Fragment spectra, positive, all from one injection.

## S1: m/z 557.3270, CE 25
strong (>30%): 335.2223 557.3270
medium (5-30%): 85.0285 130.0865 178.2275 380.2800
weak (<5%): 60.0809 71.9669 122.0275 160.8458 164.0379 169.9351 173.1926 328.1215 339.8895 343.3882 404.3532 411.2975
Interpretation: Low-mass fragments fit 130.0865 C6H12NO2+, 85.0285 C4H5O2+, 60.0809 C3H10N+. Commonly read as 85.0285 (the acylcarnitine marker), though other structures fit. No confident formula. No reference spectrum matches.

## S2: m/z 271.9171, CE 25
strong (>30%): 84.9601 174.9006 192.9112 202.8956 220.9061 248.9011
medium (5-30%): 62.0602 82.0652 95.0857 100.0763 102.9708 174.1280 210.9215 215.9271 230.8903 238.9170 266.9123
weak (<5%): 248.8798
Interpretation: Reads as inorganic or metal-containing ion. Confidence 0.80.

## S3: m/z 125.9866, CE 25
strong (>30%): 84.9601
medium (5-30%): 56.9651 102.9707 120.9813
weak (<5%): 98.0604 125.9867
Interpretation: Likely calcium adduct ion: CaC3H4NO2+. Confidence 0.65.

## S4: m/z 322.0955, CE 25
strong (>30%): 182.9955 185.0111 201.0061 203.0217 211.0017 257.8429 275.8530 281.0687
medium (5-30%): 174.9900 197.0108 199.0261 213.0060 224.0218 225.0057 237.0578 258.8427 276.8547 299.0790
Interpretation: Tentative formulas, best first: C15H17ClN3O3+, score 0.14. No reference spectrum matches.

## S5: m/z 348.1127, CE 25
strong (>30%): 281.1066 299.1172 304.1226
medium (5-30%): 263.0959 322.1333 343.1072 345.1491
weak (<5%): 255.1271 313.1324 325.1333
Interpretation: Reads as metal adduct ion. Confidence 0.60.

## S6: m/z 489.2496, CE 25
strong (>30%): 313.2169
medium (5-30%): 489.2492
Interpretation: Tentative composition C27H37O8+. Confidence 0.57.
Fragment ions: 313.2169: C21H29O2+ (loss of C6H8O6); 489.2492: C27H37O8+ precursor

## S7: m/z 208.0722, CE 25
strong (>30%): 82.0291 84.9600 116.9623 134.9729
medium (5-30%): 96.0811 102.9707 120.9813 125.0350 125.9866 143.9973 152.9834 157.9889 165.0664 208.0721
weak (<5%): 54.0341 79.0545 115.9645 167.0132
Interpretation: Tentative composition C9H10N3O3+. Some main peaks are unassigned, so the spectrum may be mixed.

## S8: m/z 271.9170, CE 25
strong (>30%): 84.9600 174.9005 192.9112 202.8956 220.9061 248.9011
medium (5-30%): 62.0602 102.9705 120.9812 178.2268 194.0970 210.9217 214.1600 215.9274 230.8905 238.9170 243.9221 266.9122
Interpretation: Reads as inorganic or metal-containing ion. Confidence 0.80.

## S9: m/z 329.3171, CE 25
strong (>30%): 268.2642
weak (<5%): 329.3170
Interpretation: Tentative composition C19H41N2O2+. Confidence 0.59.
Fragment ions: 268.2642: C17H34NO+ (loss of C2H7NO); 329.3170: C19H41N2O2+ precursor

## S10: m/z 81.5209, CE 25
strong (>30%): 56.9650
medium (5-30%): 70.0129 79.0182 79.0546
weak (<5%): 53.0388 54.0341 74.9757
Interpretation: No confident formula. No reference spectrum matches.

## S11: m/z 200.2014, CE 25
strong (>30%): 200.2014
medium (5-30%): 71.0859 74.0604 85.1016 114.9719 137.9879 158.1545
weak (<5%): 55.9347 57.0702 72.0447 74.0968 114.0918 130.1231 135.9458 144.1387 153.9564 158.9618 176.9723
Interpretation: Likely formula C12H25NO ([M+H]+, ion C12H26NO+). Confidence 0.99.
Fragment ions: 57.0702: C4H9+ (loss of C8H17NO); 71.0859: C5H11+ (loss of C7H15NO); 72.0447: C3H6NO+ (loss of C9H20); 74.0604: C3H8NO+ (loss of C9H18); 74.0968: C4H12N+ (loss of C8H14O); 85.1016: C6H13+ (loss of C6H13NO); 114.0918: C6H12NO+ (loss of C6H14); 130.1231: C7H16NO+ (loss of C5H10); 144.1387: C8H18NO+ (loss of C4H8); 158.1545: C9H20NO+ (loss of C3H6); 200.2014: C12H26NO+ precursor

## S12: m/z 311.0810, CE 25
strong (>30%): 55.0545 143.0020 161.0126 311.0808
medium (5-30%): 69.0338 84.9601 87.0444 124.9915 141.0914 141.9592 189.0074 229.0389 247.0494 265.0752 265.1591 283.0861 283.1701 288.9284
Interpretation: Tentative composition C12H15N4O4S+. This spectrum alone may not be enough to confirm it. Confidence 0.58.
Fragment ions: 55.0545: C4H7+; 69.0338: C4H5O+; 87.0444: C4H7O2+; 141.0914: C8H13O2+ (loss of C4H2N4O2S); 141.9592: C4NO3S+ (loss of C8H15N3O); 189.0074: C4H5N4O3S+ (loss of C8H10O); 229.0389: C7H9N4O3S+ (loss of C5H6O); 247.0494: C7H11N4O4S+ (loss of C5H4); 265.0752: C11H13N4O2S+ (loss of CH2O2); 283.0861: C11H15N4O3S+ (loss of CO); 311.0808: C12H15N4O4S+ precursor
Candidates for C12H14N4O4S [M+H]+, with the chance of each: Sulfadimethoxine, COc1cc(NS(=O)(=O)c2ccc(N)cc2)nc(OC)n1, p=0.31; sulphamoprine, COc1cc(OC)nc(NS(=O)(=O)c2ccc(N)cc2)n1, p=0.09; Sulfadoxine, COc1ncnc(NS(=O)(=O)c2ccc(N)cc2)c1OC, p=0.08; other, p=0.52

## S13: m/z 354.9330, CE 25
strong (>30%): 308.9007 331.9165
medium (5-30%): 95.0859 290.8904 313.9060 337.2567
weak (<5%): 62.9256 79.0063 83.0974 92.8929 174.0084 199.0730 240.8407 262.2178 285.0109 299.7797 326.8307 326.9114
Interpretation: Reads as inorganic or metal-containing ion. Confidence 0.80.

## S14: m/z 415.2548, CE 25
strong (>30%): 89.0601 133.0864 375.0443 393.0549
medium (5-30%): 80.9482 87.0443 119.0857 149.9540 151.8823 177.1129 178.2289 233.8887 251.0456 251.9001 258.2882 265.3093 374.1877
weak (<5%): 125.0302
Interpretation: [M+H]+ of C18H38O10; best candidate, uncertain: Nonaethylene glycol, OCCOCCOCCOCCOCCOCCOCCOCCOCCO. Confidence 0.65.
Fragment ions: 87.0443: C4H7O2+; 89.0601: C4H9O2+; 119.0857: C9H11+; 133.0864: C6H13O3+; 177.1129: C8H17O4+
Candidates for C18H38O10 [M+H]+, with the chance of each: Nonaethylene glycol, OCCOCCOCCOCCOCCOCCOCCOCCOCCO, p=0.65; other, p=0.35

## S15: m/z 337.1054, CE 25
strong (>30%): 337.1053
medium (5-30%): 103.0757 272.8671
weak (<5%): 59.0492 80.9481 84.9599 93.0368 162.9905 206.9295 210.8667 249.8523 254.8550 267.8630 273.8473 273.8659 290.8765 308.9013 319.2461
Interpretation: Low-mass fragments fit 103.0757 C5H11O2+, 59.0492 C3H7O+. No confident formula. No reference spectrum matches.

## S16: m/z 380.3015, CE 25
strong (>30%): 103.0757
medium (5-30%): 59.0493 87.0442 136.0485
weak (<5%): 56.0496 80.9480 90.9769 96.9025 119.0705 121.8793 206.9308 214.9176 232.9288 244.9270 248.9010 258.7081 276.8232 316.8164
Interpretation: Tentative composition C19H42NO6+. Confidence 0.82.
Fragment ions: 59.0493: C3H7O+; 87.0442: C4H7O2+; 103.0757: C5H11O2+; 119.0705: C5H11O3+

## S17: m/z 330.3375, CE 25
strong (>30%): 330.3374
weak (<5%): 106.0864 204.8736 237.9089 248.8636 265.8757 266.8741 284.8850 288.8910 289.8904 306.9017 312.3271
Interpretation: Losses from the precursor: H2O to 312.3271. Low-mass fragments fit 106.0864 C4H12NO2+. No confident formula. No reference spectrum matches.

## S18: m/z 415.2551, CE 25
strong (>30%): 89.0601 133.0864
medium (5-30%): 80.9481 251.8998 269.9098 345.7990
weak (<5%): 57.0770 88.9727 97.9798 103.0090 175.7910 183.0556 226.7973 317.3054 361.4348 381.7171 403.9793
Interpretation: [M+H]+ of C18H38O10, probably Nonaethylene glycol, OCCOCCOCCOCCOCCOCCOCCOCCOCCO. Confidence 0.83.
Fragment ions: 89.0601: C4H9O2+; 133.0864: C6H13O3+

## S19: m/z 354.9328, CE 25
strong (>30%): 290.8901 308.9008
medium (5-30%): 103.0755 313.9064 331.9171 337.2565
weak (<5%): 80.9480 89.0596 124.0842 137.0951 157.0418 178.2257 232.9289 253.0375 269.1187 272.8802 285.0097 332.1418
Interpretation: Reads as inorganic or metal-containing ion. Confidence 0.80.

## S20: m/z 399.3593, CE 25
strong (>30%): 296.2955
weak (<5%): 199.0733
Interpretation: Likely pendecamaine, CCCCCCCCCCCCCCCC(=O)NCCC[N+](C)(C)CC(=O)[O-] or a close isomer (C23H46N2O3, [M+H]+). Likely class: Carboxylic acids and derivatives. Confidence 0.78.
Fragment ions: 296.2955: C19H38NO+ (loss of C4H9NO2)
Candidates for C23H46N2O3 [M+H]+, with the chance of each: pendecamaine, CCCCCCCCCCCCCCCC(=O)NCCC[N+](C)(C)CC(=O)[O-], p=0.78; other, p=0.22

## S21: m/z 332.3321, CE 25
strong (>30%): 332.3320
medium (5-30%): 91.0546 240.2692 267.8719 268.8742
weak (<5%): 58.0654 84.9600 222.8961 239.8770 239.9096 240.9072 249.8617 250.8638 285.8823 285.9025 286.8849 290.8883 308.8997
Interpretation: [M]+ of C23H42N; a weak lead is Benzyl-dimethyl-tetradecylammonium, CCCCCCCCCCCCCC[N+](C)(C)Cc1ccccc1 or something close to it. Confidence 0.69.
Fragment ions: 58.0654: C3H8N+; 91.0546: C7H7+; 240.2692: C16H34N+ (loss of C7H8); 332.3320: C23H42N+ precursor
Candidates for C23H42N [M]+, with the chance of each: Benzyl-dimethyl-tetradecylammonium, CCCCCCCCCCCCCC[N+](C)(C)Cc1ccccc1, p=0.46; other, p=0.54

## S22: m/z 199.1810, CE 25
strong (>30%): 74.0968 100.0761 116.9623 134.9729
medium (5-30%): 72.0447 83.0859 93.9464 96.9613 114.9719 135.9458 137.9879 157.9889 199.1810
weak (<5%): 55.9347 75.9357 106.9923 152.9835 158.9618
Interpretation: Tentative composition C11H23N2O+. This spectrum alone may not be enough to confirm it. Some main peaks are unassigned, so the spectrum may be mixed.

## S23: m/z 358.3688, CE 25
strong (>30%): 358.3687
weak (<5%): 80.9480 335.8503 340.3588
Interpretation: Composition C22H48NO2+; not identified further.

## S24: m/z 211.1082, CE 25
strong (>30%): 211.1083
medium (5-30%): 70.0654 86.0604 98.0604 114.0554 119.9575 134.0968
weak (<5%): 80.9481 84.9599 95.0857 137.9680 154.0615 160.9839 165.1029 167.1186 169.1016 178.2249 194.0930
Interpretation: [M+H]+ of C10H14N2O3; a weak lead is Cyclic-Pro-hyp, O=C1C2CC(O)CN2C(=O)C2CCCN12 or something close to it. Likely class: Carboxylic acids and derivatives. Confidence 0.57.
Fragment ions: 70.0654: C4H8N+ (loss of C6H7NO3); 86.0604: C4H8NO+ (loss of C6H7NO2); 95.0857: C7H11+ (loss of C3H4N2O3); 98.0604: C5H8NO+ (loss of C5H7NO2); 114.0554: C5H8NO2+ (loss of C5H7NO); 134.0968: C9H12N+ (loss of CH3NO3); 211.1083: C10H15N2O3+ precursor
Candidates for C10H14N2O3 [M+H]+, with the chance of each: Cyclic-Pro-hyp, O=C1C2CC(O)CN2C(=O)C2CCCN12, p=0.57; other, p=0.43

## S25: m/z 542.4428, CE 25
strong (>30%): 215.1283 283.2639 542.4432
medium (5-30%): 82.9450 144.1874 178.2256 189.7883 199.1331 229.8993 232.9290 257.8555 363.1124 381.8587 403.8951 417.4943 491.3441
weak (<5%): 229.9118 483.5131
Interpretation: Tentative formulas, best first: C31H60NO6+, score 0.49. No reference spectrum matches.

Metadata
Species named by the depositors: Homo sapiens
Dataset: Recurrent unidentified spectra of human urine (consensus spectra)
